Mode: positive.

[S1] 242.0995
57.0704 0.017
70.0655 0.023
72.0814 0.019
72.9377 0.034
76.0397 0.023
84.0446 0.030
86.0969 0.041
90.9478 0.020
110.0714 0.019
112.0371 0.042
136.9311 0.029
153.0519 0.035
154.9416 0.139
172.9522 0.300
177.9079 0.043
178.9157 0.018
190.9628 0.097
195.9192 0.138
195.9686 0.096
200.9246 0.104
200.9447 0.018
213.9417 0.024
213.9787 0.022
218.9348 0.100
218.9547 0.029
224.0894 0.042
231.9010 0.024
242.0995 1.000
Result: Ion formula C9H17NNaO5+; adduct and structure open. Retention 55 s.

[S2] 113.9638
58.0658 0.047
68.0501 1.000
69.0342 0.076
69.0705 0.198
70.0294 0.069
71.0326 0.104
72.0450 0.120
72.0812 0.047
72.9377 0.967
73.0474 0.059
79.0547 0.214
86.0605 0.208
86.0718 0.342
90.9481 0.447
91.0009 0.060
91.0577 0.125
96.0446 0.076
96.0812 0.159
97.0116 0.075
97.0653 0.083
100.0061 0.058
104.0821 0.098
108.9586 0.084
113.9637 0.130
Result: Reads as iron adduct ion (FeC2H4NO+). Retention 61 s.

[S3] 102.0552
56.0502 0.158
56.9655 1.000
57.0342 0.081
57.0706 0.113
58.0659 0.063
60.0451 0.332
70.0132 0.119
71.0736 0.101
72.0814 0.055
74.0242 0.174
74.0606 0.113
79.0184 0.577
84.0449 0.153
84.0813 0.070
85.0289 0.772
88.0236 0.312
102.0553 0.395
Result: Ion formula probably C4H8NO2+. Retention 51 s.

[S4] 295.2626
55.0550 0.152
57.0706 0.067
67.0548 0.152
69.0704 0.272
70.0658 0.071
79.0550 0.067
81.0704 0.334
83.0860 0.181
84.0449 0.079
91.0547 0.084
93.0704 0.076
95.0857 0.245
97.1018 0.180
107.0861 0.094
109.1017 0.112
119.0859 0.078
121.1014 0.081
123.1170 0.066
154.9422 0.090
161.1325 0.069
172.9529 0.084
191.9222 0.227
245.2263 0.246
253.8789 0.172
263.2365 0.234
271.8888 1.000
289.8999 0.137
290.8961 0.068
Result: Ion formula C19H35O2+; adduct and structure open. Retention 59 s.
Assigned peaks: 263.2365 C18H31O+ loss of CH4O; 245.2263 C18H29+ loss of CH6O2; 161.1325 C12H17+; 123.1170 C9H15+; 121.1014 C9H13+; 119.0859 C9H11+; 109.1017 C8H13+; 107.0861 C8H11+; 97.1018 C7H13+; 95.0857 C7H11+; 93.0704 C7H9+; 91.0547 C7H7+; 83.0860 C6H11+; 81.0704 C6H9+; 79.0550 C6H7+; 69.0704 C5H9+; 67.0548 C5H7+; 57.0706 C4H9+; 55.0550 C4H7+

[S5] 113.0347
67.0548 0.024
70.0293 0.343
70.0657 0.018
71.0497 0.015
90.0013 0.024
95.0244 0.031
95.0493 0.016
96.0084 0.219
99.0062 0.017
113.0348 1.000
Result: Tentatively Uracil, O=c1cc[nH]c(=O)[nH]1 (C4H4N2O2, [M+H]+). Retention 60 s.
Chance of each structure for C4H4N2O2 [M+H]+: Uracil, O=c1cc[nH]c(=O)[nH]1 0.66; other 0.34
Assigned peaks: 113.0348 C4H5N2O2+ precursor; 96.0084 C4H2NO2+ loss of NH3; 95.0244 C4H3N2O+ loss of H2O; 70.0293 C3H4NO+ loss of HNCO

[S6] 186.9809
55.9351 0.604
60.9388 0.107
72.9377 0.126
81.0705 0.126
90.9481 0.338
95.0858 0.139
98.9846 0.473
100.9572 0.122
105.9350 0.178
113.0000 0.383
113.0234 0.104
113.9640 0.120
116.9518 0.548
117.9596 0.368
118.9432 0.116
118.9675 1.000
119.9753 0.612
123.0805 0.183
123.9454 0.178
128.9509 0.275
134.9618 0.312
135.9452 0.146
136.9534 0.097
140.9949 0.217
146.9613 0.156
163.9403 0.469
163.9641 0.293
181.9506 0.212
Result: Likely inorganic or metal-containing ion. Retention 53 s.

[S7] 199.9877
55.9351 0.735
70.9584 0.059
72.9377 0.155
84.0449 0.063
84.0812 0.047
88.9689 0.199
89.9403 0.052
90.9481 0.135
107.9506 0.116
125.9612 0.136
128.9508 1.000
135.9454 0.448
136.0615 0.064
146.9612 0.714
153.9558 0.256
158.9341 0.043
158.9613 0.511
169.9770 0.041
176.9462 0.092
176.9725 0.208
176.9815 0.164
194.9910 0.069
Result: Likely inorganic or metal-containing ion. Retention 52 s.

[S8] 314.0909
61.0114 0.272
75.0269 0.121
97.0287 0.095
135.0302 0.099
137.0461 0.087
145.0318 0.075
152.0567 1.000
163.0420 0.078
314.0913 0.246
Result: Tentatively CSCC1OC(n2cnc3c(=O)[nH]c(N)nc32)C(O)C1O (C11H15N5O4S, [M+H]+). Likely class: 5'-deoxyribonucleosides. Retention 55 s.
Chance of each structure for C11H15N5O4S [M+H]+: CSCC1OC(n2cnc3c(=O)[nH]c(N)nc32)C(O)C1O 0.52; CSCC1OC(n2c(=O)[nH]c3c(N)ncnc32)C(O)C1O 0.04; other 0.44
Assigned peaks: 314.0913 C11H16N5O4S+ precursor; 163.0420 C6H11O3S+; 152.0567 C5H6N5O+; 145.0318 C6H9O2S+; 137.0461 C5H5N4O+; 135.0302 C5H3N4O+; 97.0287 C5H5O2+; 75.0269 C3H7S+; 61.0114 C2H5S+

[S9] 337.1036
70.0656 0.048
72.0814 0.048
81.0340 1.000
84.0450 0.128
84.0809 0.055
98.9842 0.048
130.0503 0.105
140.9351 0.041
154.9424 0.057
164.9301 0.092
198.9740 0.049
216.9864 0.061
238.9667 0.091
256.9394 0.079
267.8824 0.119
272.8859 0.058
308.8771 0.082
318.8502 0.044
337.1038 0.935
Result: Likely Diethylene glycol dibenzoate, O=C(OCCOCCOC(=O)c1ccccc1)c1ccccc1 (C18H18O5, [M+Na]+). Likely class: Benzene and substituted derivatives. This ion alone may not settle the call. Retention 50 s.
Assigned peaks: 337.1038 C18H18NaO5+ precursor; 81.0340 C5H5O+

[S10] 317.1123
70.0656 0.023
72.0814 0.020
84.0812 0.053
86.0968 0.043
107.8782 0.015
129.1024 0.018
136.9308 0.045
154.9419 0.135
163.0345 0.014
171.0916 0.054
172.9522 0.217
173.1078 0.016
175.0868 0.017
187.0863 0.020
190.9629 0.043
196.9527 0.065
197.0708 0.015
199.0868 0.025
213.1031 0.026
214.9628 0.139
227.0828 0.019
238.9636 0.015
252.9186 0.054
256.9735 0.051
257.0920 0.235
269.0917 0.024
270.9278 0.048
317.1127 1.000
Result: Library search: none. Formula: undetermined. Losses from the precursor: C2H4O2 to 257.0920. Low-mass fragments fit 173.1078 C11H13N2+, 171.0916 C11H11N2+, 86.0968 C5H12N+, 84.0812 C5H10N+, 72.0814 C4H10N+, 70.0656 C4H8N+. Possible markers: 86.0968 (leucine or isoleucine immonium), 84.0812 (lysine or pipecolate immonium). Retention 49 s.

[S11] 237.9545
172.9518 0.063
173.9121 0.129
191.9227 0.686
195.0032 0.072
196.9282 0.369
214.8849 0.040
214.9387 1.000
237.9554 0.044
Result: Likely inorganic or metal-containing ion. Retention 47 s.

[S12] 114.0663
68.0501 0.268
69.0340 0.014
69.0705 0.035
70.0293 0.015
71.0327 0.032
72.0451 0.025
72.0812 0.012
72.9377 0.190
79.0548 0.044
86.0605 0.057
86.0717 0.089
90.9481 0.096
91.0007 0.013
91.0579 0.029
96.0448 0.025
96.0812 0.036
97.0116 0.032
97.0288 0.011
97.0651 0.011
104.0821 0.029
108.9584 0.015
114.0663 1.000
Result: Ion formula probably C4H8N3O+. Retention 50 s.

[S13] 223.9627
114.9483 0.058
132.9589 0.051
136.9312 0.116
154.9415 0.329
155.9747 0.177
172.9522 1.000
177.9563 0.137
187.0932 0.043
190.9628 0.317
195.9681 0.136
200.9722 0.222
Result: Likely inorganic or metal-containing ion. Retention 60 s.

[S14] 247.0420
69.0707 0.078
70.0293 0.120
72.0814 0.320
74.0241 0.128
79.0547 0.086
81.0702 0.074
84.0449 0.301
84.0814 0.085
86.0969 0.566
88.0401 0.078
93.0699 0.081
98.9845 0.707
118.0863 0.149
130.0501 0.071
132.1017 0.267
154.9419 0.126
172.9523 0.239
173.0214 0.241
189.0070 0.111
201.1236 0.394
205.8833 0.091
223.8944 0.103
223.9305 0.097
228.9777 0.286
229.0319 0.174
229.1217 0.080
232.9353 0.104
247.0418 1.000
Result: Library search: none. Formula: undetermined. Losses from the precursor: H2O to 229.0319. Low-mass fragments fit 93.0699 C7H9+, 79.0547 C6H7+. Retention 53 s.

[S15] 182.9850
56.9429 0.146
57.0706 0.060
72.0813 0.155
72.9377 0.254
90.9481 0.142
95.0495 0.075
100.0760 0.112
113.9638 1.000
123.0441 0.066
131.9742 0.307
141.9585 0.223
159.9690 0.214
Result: Likely inorganic or metal-containing ion. Retention 57 s.

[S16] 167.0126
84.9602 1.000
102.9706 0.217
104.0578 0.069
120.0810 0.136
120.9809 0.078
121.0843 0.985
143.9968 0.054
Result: Likely inorganic or metal-containing ion. This scan alone may not settle the call. Retention 45 s.

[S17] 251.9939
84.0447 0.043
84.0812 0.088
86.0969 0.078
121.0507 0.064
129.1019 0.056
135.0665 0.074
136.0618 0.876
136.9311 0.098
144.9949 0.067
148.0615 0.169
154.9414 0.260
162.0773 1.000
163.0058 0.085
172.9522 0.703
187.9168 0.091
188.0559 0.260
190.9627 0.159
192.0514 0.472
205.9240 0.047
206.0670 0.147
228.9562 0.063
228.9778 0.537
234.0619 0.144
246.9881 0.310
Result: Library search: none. Formula: undetermined. Retention 55 s.

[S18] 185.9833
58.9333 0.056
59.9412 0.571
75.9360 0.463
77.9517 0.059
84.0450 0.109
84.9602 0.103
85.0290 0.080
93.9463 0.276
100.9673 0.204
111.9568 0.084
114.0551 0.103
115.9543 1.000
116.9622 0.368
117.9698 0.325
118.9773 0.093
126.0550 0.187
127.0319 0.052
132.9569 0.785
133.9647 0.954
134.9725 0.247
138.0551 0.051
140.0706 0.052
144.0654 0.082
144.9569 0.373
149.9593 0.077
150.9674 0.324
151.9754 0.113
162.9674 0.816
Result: Likely inorganic or metal-containing ion. Retention 45 s.

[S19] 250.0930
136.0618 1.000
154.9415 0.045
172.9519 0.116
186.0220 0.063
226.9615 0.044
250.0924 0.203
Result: Ion formula probably C10H12N5O3+. This ion alone may not settle the call. Retention 58 s.
Assigned peaks: 250.0924 C10H12N5O3+ precursor; 136.0618 C5H6N5+

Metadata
Species: Golden Syrian hamster
MS platform: Q Exactive Plus
Treatment: no antibiotics
Material: liver
Health: infected with Leishmania donovani
Method: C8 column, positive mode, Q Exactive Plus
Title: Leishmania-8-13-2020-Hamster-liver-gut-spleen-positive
